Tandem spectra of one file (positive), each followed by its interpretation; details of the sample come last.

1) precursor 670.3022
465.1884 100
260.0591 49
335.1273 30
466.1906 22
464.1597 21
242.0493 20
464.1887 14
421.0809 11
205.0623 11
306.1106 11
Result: Ranked ion formulas (unconfirmed): C39H44NO9+ (score 0.09, explains 93%). Elutes at 1.1 min.

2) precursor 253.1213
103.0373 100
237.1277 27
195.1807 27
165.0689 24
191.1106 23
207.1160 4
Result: Ranked ion formulas (unconfirmed): C9H21N2O4S+ (score 0.76, explains 84%). Top candidate: [M+H]+ of C9H20N2O4S. Assuming C9H21N2O4S+: assigned ions: 207.1160 C8H19N2O2S+, 165.0689 C5H13N2O2S+, 103.0373 C4H7O3+. Elutes at 1.8 min.

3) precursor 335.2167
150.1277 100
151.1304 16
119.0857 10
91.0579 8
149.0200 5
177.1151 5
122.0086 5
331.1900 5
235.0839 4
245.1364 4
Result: Ranked ion formulas (unconfirmed): C15H31N2O6+ (score 0.14, explains 51%). Elutes at 2.0 min.

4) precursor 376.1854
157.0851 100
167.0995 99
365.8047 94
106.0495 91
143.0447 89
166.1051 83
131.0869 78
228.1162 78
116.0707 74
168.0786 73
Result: By mass alone: 116.0707 C5H10NO2+, 106.0495 C3H8NO3+. Elutes at 2.1 min.

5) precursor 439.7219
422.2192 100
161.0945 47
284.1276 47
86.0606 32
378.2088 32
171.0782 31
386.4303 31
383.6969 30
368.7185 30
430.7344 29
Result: By mass alone: 86.0606 C4H8NO+. Elutes at 2.2 min.

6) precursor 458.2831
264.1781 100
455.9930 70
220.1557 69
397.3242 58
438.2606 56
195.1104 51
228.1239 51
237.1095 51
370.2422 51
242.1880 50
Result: No annotation. Elutes at 2.3 min.

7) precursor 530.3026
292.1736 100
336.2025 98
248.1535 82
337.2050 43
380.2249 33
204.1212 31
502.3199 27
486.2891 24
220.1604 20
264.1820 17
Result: No annotation. Elutes at 2.7 min.

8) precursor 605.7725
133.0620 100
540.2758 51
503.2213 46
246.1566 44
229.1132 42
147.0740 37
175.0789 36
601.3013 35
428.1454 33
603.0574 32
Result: Not annotated. Elutes at 2.8 min.

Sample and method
Species: Homo sapiens
Mass spectrometer: maXis
Preparation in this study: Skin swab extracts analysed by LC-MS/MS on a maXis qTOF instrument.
Material: skin swab extract
Study: skin swabs
Keywords: skin swabs, lesions
Repository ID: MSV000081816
